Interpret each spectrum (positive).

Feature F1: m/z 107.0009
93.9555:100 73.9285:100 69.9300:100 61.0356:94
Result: Reads as inorganic or metal-containing ion. The spectrum may be mixed. It comes off at 0.6 min. CE 35.

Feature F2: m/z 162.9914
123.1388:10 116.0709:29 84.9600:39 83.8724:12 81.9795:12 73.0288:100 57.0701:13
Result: Unknown. The spectrum may be mixed. It comes off at 0.6 min. CE 35.

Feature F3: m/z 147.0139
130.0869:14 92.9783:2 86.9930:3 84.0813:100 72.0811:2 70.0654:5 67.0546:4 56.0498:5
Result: Not annotated. The spectrum may be mixed. It comes off at 0.6 min. CE 35.

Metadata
Organism: Vibrio cholerae
Instrument: Thermo Fusion Orbitrap
Study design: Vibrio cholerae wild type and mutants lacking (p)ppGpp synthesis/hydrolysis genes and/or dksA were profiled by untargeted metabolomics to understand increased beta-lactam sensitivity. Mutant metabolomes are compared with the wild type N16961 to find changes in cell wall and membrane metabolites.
This injection: material: bacterial cells; method: rp pos; strain: N16961 background
Data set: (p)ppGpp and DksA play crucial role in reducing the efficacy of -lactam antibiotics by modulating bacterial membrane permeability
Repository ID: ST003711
